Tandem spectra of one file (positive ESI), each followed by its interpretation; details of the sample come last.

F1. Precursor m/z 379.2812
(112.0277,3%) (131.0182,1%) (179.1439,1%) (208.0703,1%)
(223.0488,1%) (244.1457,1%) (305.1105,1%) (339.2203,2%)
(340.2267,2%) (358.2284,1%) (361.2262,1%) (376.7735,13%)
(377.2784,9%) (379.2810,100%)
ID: Tentative composition C21H40NaO4+. It comes off at 586 s.

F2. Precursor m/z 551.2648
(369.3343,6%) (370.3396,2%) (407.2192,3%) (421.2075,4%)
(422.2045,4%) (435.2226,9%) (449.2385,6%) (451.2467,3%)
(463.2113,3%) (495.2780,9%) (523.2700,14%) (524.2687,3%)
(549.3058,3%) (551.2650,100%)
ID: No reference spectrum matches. No formula scored well. Losses from the precursor: CO to 523.2700. It comes off at 573 s.

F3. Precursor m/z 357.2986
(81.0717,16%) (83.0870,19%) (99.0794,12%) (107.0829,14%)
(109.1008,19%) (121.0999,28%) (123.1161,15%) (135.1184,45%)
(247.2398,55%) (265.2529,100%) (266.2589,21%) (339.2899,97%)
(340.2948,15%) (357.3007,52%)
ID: Tentatively the lipid MG 18:1 (C21H40O4, [M+H]+). This scan alone may not settle the call. It comes off at 587 s.
Peak formulas, by exact mass: 99.0794 C6H11O+; 109.1008 C8H13+; 123.1161 C9H15+; 265.2529 C18H33O+; 339.2899 C21H39O3+; 357.3007 C21H41O4+ (precursor)

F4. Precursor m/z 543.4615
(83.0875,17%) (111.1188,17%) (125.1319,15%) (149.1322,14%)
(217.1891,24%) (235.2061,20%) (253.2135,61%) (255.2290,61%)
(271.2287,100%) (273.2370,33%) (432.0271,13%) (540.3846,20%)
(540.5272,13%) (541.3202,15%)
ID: Tentative composition C32H63O6+. This scan alone may not settle the call. Much of the strong signal is not assigned to this ion. It comes off at 598 s.

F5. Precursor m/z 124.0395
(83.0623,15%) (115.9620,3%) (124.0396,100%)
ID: Ion formula C6H6NO2+; adduct and structure open. This scan alone may not settle the call. It comes off at 598 s.

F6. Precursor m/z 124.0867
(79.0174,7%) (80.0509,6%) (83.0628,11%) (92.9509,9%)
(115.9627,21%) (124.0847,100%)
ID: Tentative composition C6H10N3+. It comes off at 596 s.

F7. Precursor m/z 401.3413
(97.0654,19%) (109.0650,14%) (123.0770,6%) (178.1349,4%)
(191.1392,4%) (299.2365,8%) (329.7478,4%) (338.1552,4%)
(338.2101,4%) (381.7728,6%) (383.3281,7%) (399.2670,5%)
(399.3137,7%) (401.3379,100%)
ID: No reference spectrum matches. Tentative formulas, best first: C27H45O2+ (42% of fragment height). Under C27H45O2+: main product ions: 383.3281 C27H43O+, 299.2365 C21H31O+, 109.0650 C7H9O+, 97.0654 C6H9O+. It comes off at 594 s.

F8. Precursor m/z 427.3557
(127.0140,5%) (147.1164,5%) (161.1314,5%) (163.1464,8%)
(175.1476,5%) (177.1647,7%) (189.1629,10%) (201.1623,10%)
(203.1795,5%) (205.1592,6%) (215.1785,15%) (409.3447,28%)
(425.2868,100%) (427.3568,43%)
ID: Ion formula C29H47O2+; adduct and structure open. It comes off at 599 s.

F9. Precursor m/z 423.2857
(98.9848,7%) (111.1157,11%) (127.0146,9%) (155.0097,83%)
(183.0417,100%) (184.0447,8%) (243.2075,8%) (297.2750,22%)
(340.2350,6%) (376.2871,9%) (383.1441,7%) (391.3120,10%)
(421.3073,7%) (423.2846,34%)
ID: Tentative composition C21H44O6P+. This scan alone may not settle the call. It comes off at 596 s.
Peak formulas, by exact mass: 98.9848 H4O4P+; 111.1157 C8H15+; 127.0146 C2H8O4P+; 155.0097 C3H8O5P+; 183.0417 C5H12O5P+; 423.2846 C21H44O6P+ (precursor)

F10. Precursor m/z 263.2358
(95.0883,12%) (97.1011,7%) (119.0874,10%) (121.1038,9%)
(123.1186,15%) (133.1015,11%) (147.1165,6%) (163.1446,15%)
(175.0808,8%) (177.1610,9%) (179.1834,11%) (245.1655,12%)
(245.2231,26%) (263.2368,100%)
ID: Ion formula C18H31O+; adduct and structure open. Possibly formed in the source. It comes off at 592 s.

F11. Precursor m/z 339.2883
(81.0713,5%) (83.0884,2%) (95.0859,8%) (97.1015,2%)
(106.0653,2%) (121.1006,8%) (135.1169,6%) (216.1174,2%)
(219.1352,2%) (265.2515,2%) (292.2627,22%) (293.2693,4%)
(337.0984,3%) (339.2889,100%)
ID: Ion formula C21H39O3+; adduct and structure open. It comes off at 587 s.

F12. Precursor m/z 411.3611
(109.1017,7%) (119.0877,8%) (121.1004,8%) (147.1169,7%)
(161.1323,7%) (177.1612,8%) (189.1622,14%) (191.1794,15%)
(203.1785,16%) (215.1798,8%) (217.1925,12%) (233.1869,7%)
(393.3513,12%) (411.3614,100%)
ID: Likely formula C29H46O ([M+H]+, ion C29H47O+). It comes off at 588 s.
Structure candidates for C29H46O [M+H]+, most likely first: CC1(C)CCC2CCC3(C)C(=CCC4C5(C)CCC(=O)C(C)(C)C5CCC43C)C2C1 29%; CC1CCC2(C)CCC3(C)C(=CCC4C5(C)CCC(=O)C(C)C5CCC43C)C2C1C 3%; other 68%
Peak formulas, by exact mass: 109.1017 C8H13+; 121.1004 C9H13+; 147.1169 C11H15+; 161.1323 C12H17+; 191.1794 C14H23+; 203.1785 C15H23+; 215.1798 C16H23+; 393.3513 C29H45+; 411.3614 C29H47O+ (precursor)

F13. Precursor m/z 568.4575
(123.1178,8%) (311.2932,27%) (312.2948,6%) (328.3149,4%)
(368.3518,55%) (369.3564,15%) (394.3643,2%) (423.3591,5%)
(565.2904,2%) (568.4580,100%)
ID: Likely formula C33H61NO6 ([M+H]+, ion C33H62NO6+). This scan alone may not settle the call. It comes off at 574 s.
Structure candidates for C33H61NO6 [M+H]+, most likely first: CCCCCCCCCCCCCCCCCC(=O)OCCN1C(C)(C)CC(OC(=O)CCC(=O)O)CC1(C)C (in silico) 18%; other 82%
Peak formulas, by exact mass: 311.2932 C20H39O2+; 368.3518 C23H46NO2+; 568.4580 C33H62NO6+ (precursor)

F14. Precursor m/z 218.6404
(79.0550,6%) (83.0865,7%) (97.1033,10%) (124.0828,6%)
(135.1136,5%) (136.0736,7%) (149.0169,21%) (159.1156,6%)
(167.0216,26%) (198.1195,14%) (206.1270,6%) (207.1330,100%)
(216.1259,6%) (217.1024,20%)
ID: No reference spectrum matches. No formula scored well. It comes off at 595 s.

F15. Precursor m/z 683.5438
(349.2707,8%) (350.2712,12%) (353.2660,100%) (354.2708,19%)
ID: Tentative composition C38H76NaO8+. It comes off at 578 s.
Peak formulas, by exact mass: 349.2707 C20H38NaO3+; 353.2660 C19H38NaO4+

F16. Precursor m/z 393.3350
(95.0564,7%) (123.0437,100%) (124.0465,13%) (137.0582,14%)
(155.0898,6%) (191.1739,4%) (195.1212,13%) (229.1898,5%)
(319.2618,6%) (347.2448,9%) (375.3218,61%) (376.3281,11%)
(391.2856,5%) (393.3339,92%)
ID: Ion formula C25H45O3+; adduct and structure open. This scan alone may not settle the call. It comes off at 585 s.

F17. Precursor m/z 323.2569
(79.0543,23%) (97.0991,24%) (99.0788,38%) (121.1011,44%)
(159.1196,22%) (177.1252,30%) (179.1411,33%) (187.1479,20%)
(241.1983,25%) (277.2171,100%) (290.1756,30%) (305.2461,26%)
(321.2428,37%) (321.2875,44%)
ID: Ion formula C20H35O3+; adduct and structure open. Much of the strong signal is not assigned to this ion. It comes off at 584 s.

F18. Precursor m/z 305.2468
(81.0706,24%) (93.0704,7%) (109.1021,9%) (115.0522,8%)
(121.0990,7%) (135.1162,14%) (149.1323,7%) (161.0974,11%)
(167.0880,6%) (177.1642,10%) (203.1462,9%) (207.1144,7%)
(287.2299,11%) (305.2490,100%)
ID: Ion formula C20H33O2+; adduct and structure open. It comes off at 588 s.

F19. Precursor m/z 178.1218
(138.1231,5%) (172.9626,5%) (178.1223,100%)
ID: Tentative composition C11H16NO+. This scan alone may not settle the call. It comes off at 598 s.

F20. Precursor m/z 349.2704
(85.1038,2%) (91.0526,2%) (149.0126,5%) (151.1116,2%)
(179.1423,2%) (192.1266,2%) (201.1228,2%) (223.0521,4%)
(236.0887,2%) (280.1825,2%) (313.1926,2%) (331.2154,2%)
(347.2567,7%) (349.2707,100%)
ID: Tentative composition C20H38NaO3+. Another ion of the same compound would help confirm this. It comes off at 578 s.

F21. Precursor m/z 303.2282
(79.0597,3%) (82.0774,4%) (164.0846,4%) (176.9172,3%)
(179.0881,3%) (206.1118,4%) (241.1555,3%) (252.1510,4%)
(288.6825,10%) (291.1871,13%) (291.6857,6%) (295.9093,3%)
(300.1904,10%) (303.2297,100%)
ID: Ion formula C18H32NaO2+; adduct and structure open. Another ion of the same compound would help confirm this. It comes off at 591 s.

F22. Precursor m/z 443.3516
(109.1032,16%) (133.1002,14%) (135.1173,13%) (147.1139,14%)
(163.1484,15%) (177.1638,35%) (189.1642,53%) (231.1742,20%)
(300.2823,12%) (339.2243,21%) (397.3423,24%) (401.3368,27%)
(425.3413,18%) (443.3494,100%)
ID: Ion formula C29H47O3+; adduct and structure open. It comes off at 593 s.

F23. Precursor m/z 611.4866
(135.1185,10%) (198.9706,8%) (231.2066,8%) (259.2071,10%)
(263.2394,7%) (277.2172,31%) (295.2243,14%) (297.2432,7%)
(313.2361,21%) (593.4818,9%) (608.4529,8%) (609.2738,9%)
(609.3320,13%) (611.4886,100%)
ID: Tentative composition C36H67O7+. This scan alone may not settle the call. It comes off at 576 s.

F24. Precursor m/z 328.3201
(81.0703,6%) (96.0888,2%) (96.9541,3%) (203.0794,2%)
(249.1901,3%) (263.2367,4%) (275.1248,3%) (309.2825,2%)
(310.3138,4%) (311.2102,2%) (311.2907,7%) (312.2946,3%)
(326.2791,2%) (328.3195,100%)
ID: Tentative composition C20H42NO2+. It comes off at 599 s.

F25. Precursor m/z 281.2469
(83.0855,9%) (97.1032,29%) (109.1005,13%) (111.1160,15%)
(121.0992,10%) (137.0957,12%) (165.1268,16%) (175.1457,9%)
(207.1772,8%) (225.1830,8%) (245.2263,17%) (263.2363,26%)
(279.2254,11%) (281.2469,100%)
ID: Ion formula C18H33O2+; adduct and structure open. It comes off at 581 s.

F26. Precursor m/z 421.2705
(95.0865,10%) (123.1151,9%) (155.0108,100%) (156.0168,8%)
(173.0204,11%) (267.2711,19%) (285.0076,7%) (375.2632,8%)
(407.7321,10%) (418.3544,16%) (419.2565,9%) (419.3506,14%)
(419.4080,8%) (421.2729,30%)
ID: Tentative composition C21H42O6P+. It comes off at 573 s.
Peak formulas, by exact mass: 95.0865 C7H11+; 155.0108 C3H8O5P+; 173.0204 C3H10O6P+; 375.2632 C20H40O4P+; 421.2729 C21H42O6P+ (precursor)

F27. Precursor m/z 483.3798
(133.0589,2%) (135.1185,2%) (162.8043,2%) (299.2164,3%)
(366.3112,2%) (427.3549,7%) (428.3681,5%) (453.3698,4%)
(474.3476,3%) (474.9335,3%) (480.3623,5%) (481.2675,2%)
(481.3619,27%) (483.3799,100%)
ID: Ion formula C30H52NaO3+; adduct and structure open. This scan alone may not settle the call. It comes off at 600 s.

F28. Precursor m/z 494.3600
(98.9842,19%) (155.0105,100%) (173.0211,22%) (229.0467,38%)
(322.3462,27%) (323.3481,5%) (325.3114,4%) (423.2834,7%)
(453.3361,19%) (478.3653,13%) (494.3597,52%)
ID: Tentatively the lipid LPE O-20:1 (C25H52NO6P, [M+H]+). It comes off at 576 s.
Peak formulas, by exact mass: 98.9842 H4O4P+; 155.0105 C3H8O5P+; 173.0211 C3H10O6P+; 322.3462 C22H44N+; 325.3114 C21H41O2+; 453.3361 C23H50O6P+; 494.3597 C25H53NO6P+ (precursor)

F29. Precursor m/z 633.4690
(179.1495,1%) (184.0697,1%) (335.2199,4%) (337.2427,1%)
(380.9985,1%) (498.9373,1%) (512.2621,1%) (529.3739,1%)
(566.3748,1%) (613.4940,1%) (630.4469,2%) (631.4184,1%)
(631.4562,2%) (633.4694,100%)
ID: Tentative composition C36H66NaO7+. This scan alone may not settle the call. It comes off at 576 s.

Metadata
Source: Mus musculus
MS platform: maXis
Study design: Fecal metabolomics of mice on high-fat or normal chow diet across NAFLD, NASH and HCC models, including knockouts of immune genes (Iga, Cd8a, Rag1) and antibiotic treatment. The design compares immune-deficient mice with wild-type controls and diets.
Antibiotics: none
Strain: C57Bl/6
Extract: ethanol-water (9:1)
Treatment: normal chow diet
Genotype: wild type
Time: 6 months
Material: feces
Method: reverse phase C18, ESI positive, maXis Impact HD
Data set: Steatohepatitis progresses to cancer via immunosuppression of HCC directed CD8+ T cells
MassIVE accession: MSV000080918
